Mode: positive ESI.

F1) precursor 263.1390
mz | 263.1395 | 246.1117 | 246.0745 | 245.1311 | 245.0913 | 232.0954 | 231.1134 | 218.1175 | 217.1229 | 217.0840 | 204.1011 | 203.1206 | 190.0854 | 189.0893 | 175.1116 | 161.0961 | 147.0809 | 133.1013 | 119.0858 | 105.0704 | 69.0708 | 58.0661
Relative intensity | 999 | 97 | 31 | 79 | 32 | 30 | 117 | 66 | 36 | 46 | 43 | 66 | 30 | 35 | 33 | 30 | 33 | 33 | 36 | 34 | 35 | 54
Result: Best ion formula, uncertain: C14H19N2O3+. It comes off at 4.1 min.
Peaks: 263.1395 precursor | 231.1134 C13H15N2O2+ loss of CH4O | 218.1175 C13H16NO2+ loss of CH3NO | 175.1116 C12H15O+ loss of C2H4N2O2 | 161.0961 C11H13O+ | 147.0809 C10H11O+ | 119.0858 C9H11+ | 105.0704 C8H9+ | 69.0708 C5H9+ | 58.0661 C3H8N+

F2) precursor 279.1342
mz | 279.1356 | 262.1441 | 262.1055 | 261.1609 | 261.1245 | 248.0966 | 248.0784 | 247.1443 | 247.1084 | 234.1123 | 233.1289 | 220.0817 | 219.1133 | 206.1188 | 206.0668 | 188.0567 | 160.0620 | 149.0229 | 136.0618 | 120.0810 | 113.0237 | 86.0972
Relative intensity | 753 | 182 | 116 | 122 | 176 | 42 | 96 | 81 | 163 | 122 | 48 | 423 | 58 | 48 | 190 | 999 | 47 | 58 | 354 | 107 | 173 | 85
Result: Best ion formula, uncertain: C14H19N2O4+. This scan alone may not settle the call. It comes off at 4.0 min.

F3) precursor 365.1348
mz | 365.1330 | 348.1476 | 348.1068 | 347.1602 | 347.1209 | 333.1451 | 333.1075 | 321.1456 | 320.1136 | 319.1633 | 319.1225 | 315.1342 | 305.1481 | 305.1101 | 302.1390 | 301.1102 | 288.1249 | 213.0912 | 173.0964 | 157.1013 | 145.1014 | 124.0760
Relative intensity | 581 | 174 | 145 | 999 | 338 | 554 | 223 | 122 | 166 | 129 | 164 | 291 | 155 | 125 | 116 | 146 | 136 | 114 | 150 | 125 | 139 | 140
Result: Losses from the precursor: CO2 to 321.1456, CH3NO to 320.1136. Fragments with one fitting formula: 157.1013 C12H13+, 145.1014 C11H13+, 124.0760 C7H10NO+. It comes off at 4.1 min.

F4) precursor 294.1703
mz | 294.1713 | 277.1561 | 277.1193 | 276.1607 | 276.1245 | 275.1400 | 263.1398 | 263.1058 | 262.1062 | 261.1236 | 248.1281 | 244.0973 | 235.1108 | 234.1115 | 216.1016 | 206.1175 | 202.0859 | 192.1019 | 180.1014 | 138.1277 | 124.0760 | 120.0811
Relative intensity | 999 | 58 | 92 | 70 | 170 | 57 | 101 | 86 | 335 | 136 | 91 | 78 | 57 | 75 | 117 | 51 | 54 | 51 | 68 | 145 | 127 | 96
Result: Best ion formula, uncertain: C16H24NO4+. It comes off at 4.1 min.

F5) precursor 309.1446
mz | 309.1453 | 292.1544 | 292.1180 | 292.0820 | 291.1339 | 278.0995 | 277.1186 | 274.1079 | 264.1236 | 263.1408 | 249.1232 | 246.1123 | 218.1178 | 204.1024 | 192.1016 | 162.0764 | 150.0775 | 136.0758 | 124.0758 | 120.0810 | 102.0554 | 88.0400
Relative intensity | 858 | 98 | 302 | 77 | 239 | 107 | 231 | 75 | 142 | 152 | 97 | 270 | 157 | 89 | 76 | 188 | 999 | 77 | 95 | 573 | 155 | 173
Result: Ion C15H21N2O5+, likely [M+H]+ of C15H20N2O5; structure open. This scan alone may not settle the call. It comes off at 4.0 min.
Peaks: 309.1453 precursor | 292.1180 C15H18NO5+ loss of NH3 | 291.1339 C15H19N2O4+ loss of H2O | 277.1186 C14H17N2O4+ loss of CH4O | 274.1079 C15H16NO4+ loss of H2O + NH3 | 264.1236 C14H18NO4+ loss of CH3NO | 263.1408 C14H19N2O3+ loss of CH2O2 | 249.1232 C13H17N2O3+ loss of C2H4O2 | 246.1123 C14H16NO3+ loss of CH5NO2 | 218.1178 C13H16NO2+ loss of C2H5NO3 | 204.1024 C12H14NO2+ | 192.1016 C11H14NO2+ | 162.0764 C6H12NO4+ | 150.0775 C5H12NO4+ | 136.0758 C8H10NO+ | 124.0758 C7H10NO+ | 120.0810 C8H10N+ | 102.0554 C4H8NO2+ | 88.0400 C3H6NO2+
Ranked candidates for C15H20N2O5 [M+H]+: COC(=O)C(Cc1ccccc1)NC(=O)CCC(N)C(=O)O (in silico) 11% | COC(=O)C(Cc1ccccc1)NC(CCC(N)=O)C(=O)O (in silico) 3% | none of these 86%

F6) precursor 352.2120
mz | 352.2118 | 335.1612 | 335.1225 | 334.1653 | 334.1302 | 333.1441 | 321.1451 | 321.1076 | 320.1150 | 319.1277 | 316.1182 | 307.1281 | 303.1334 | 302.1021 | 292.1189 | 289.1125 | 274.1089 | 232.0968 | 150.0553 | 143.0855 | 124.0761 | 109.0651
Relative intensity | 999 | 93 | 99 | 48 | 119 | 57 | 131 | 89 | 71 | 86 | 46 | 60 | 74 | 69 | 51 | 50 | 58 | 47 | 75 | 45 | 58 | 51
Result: Best ion formula, uncertain: C19H30NO5+. This spectrum alone may not be enough to confirm it. It comes off at 4.1 min.

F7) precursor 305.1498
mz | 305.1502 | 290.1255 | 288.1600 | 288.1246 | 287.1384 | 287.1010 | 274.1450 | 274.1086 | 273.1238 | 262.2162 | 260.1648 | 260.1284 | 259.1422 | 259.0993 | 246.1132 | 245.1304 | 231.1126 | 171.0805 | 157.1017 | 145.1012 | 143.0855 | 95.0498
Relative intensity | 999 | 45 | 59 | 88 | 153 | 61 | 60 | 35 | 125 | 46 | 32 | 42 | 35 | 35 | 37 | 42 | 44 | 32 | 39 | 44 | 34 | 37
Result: Ion C16H21N2O4+, likely [M+H]+ of C16H20N2O4; structure open. It comes off at 4.1 min.
Peaks: 305.1502 precursor | 288.1246 C16H18NO4+ loss of NH3 | 274.1086 C15H16NO4+ loss of CH5N | 273.1238 C15H17N2O3+ loss of CH4O | 260.1284 C15H18NO3+ loss of CH3NO | 246.1132 C14H16NO3+ loss of C2H5NO | 231.1126 C13H15N2O2+ loss of C3H6O2 | 171.0805 C12H11O+ | 157.1017 C12H13+ | 145.1012 C11H13+ | 143.0855 C11H11+ | 95.0498 C6H7O+

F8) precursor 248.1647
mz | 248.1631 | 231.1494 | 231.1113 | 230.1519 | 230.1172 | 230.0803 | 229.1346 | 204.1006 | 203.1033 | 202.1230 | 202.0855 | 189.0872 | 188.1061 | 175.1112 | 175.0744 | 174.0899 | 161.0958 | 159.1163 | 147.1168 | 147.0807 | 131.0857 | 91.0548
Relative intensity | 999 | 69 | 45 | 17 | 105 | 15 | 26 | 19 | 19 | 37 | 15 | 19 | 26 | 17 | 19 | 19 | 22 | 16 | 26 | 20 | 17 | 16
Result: Losses from the precursor: C2H6O to 202.1230. Fragments with one fitting formula: 147.1168 C11H15+, 131.0857 C10H11+, 91.0548 C7H7+. It comes off at 4.0 min.

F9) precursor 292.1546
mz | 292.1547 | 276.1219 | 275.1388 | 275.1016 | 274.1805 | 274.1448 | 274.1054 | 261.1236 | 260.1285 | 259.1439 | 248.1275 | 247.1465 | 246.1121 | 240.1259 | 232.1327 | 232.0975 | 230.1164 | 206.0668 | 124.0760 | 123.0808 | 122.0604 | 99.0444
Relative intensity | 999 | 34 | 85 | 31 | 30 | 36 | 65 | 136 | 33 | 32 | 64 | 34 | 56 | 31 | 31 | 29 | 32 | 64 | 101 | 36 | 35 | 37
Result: Best ion formula, uncertain: C16H22NO4+. It comes off at 4.0 min.

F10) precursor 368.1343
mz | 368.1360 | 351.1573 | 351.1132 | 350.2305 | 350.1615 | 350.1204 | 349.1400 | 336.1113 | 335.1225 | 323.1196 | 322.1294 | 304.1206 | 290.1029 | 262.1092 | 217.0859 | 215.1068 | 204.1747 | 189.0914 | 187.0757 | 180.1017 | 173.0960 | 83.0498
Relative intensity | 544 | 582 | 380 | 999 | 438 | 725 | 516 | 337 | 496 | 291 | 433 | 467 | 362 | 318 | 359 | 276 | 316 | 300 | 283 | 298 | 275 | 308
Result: Ion formula C17H22NO8+; adduct and structure open. This scan alone may not settle the call. It comes off at 4.1 min.
Peaks: 368.1360 precursor | 322.1294 C16H20NO6+ loss of CH2O2 | 290.1029 C15H16NO5+ loss of C2H6O3 | 262.1092 C14H16NO4+ | 217.0859 C13H13O3+ | 215.1068 C14H15O2+ | 189.0914 C12H13O2+ | 187.0757 C12H11O2+ | 180.1017 C10H14NO2+ | 173.0960 C12H13O+ | 83.0498 C5H7O+

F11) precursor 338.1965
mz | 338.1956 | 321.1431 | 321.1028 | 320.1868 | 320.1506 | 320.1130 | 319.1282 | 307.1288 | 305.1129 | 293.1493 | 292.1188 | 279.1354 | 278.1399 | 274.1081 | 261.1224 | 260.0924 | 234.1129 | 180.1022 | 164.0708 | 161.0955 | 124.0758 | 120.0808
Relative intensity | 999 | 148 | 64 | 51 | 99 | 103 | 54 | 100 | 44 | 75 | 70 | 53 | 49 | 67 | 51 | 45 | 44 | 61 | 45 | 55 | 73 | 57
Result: Best ion formula, uncertain: C18H28NO5+. This scan alone may not settle the call. It comes off at 4.1 min.

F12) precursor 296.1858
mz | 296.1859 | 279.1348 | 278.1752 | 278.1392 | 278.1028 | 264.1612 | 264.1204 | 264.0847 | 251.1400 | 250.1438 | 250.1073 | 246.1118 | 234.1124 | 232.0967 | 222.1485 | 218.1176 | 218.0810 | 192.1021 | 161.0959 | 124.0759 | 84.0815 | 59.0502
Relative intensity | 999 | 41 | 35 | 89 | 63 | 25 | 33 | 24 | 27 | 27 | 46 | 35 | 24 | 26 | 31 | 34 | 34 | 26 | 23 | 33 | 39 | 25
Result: Ion formula C16H26NO4+; adduct and structure open. This scan alone may not settle the call. It comes off at 4.0 min.

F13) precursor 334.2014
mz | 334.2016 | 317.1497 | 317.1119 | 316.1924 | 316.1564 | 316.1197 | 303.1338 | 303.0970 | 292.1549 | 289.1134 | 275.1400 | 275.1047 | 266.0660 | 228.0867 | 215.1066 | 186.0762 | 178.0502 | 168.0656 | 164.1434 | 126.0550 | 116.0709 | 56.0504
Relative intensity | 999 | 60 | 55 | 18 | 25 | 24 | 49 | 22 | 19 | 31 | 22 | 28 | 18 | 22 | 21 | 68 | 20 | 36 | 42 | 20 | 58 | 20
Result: Best ion formula, uncertain: C19H28NO4+. This scan alone may not settle the call. It comes off at 4.0 min.
Peaks: 334.2016 precursor | 316.1924 C19H26NO3+ loss of H2O | 292.1549 C16H22NO4+ loss of C3H6 | 215.1066 C14H15O2+ | 186.0762 C8H12NO4+ | 178.0502 C9H8NO3+ | 168.0656 C8H10NO3+ | 164.1434 C11H18N+ | 126.0550 C6H8NO2+ | 116.0709 C5H10NO2+ | 56.0504 C3H6N+

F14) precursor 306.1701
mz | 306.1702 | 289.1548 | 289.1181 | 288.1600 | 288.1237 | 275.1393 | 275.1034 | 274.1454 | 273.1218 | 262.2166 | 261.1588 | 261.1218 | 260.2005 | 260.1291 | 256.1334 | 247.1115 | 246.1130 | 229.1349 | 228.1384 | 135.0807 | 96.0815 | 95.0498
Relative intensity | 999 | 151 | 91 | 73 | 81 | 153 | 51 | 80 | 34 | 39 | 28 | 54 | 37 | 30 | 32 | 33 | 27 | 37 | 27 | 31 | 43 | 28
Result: Ion formula C17H24NO4+; adduct and structure open. This scan alone may not settle the call. It comes off at 4.0 min.

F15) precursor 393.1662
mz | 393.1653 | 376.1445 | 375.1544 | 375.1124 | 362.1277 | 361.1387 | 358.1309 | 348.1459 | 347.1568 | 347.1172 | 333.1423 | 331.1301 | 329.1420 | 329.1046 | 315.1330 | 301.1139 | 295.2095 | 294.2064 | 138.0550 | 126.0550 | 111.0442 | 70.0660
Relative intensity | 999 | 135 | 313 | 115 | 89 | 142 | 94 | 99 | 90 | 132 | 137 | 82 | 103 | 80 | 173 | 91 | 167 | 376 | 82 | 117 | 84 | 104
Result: Probably not a sample metabolite as such: calcium adduct ion, CaC16H30N2O5Na+. It comes off at 4.1 min.

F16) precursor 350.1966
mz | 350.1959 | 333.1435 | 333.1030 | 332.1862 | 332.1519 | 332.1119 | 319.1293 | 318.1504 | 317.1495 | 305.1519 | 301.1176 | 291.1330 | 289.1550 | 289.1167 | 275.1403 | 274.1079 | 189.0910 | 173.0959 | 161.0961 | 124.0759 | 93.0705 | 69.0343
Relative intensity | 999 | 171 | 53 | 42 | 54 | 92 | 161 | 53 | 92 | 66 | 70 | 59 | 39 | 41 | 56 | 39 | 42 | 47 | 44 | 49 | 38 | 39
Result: Best ion formula, uncertain: C19H28NO5+. This scan alone may not settle the call. It comes off at 4.1 min.

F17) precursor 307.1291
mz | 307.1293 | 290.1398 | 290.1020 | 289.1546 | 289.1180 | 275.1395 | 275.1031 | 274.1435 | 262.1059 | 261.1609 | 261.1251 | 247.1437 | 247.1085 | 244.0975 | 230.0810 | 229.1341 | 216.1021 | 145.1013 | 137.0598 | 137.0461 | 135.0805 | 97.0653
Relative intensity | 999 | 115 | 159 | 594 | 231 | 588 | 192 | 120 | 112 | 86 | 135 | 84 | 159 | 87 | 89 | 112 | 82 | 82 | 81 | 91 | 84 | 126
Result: Ion formula C15H19N2O5+; adduct and structure open. This scan alone may not settle the call. It comes off at 4.0 min.
Peaks: 307.1293 precursor | 290.1020 C15H16NO5+ loss of NH3 | 275.1031 C14H15N2O4+ loss of CH4O | 261.1251 C14H17N2O3+ loss of CH2O2 | 247.1085 C13H15N2O3+ loss of C2H4O2 | 244.0975 C14H14NO3+ loss of CH5NO2 | 230.0810 C13H12NO3+ loss of C2H7NO2 | 229.1341 C14H17N2O+ loss of CH2O4 | 216.1021 C13H14NO2+ loss of C2H5NO3 | 145.1013 C11H13+ | 137.0598 C8H9O2+ | 135.0805 C9H11O+ | 97.0653 C6H9O+

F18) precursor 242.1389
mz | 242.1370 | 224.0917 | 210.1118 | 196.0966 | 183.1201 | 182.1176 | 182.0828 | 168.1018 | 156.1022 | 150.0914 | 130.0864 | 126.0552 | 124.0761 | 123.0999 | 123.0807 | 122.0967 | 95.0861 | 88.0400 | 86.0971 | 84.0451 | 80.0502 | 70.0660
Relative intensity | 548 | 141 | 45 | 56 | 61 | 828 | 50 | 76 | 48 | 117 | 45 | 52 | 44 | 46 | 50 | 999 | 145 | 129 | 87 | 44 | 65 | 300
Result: Losses from the precursor: C2H4O2 to 182.1176. Candidate ion formulas, none certain: C12H20NO4+, score 0.78. Assuming C12H20NO4+: assigned ions: 196.0966 C10H14NO3+, 182.1176 C10H16NO2+, 168.1018 C9H14NO2+, 156.1022 C8H14NO2+, 150.0914 C9H12NO+, 130.0864 C6H12NO2+, 126.0552 C6H8NO2+, 124.0761 C7H10NO+, 122.0967 C8H12N+, 95.0861 C7H11+, 88.0400 C3H6NO2+, 86.0971 C5H12N+, 84.0451 C4H6NO+, 80.0502 C5H6N+, 70.0660 C4H8N+. It comes off at 4.0 min.

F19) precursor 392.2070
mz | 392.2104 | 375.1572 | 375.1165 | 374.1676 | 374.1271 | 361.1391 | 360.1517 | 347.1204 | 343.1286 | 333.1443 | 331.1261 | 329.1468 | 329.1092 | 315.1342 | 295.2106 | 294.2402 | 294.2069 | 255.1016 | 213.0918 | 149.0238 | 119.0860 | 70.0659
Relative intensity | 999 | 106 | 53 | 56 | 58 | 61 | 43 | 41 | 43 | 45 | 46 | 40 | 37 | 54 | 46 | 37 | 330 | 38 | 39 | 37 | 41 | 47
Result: Fragments with one fitting formula: 119.0860 C9H11+, 70.0659 C4H8N+. It comes off at 4.1 min.

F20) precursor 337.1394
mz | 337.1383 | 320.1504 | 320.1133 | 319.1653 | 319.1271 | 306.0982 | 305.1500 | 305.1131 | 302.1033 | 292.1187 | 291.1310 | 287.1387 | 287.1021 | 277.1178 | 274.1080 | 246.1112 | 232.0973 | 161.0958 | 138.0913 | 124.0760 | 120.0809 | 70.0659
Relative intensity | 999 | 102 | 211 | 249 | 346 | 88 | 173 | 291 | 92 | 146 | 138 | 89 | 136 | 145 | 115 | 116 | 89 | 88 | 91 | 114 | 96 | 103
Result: Losses from the precursor: NH3 to 320.1133, CH4O to 305.1131, H2O + NH3 to 302.1033, CH3NO to 292.1187. Fragments with one fitting formula: 124.0760 C7H10NO+, 120.0809 C8H10N+, 70.0659 C4H8N+. It comes off at 4.1 min.

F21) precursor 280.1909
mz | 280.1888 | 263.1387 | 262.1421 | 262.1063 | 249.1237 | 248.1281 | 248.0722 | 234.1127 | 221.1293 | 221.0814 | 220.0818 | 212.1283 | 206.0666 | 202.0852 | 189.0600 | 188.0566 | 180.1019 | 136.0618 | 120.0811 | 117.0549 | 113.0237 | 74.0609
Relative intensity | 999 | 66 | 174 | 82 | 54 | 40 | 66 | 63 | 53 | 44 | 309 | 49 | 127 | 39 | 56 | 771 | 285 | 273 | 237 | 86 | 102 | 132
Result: Fragments with one fitting formula: 120.0811 C8H10N+, 117.0549 C5H9O3+, 113.0237 C5H5O3+, 74.0609 C3H8NO+. It comes off at 4.0 min.

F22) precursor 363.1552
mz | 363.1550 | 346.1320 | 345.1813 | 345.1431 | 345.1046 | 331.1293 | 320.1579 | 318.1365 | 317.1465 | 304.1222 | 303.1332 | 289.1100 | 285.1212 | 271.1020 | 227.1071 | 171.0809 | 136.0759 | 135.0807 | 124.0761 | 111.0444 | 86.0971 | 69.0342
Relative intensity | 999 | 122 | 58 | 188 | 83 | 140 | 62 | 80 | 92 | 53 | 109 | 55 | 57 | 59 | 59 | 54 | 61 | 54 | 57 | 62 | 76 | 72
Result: Best ion formula, uncertain: C18H23N2O6+. This scan alone may not settle the call. It comes off at 4.1 min.
Peaks: 363.1550 precursor | 331.1293 C17H19N2O5+ loss of CH4O | 285.1212 C13H19NO6+• | 227.1071 C15H15O2+ | 171.0809 C12H11O+ | 136.0759 C8H10NO+ | 135.0807 C9H11O+ | 124.0761 C7H10NO+ | 111.0444 C6H7O2+ | 86.0971 C5H12N+ | 69.0342 C4H5O+

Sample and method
Listed for the study as a whole: Synechococcus, environmental samples
Acquired on: Q Exactive
Run details: method: Pos mode, MS2
Project: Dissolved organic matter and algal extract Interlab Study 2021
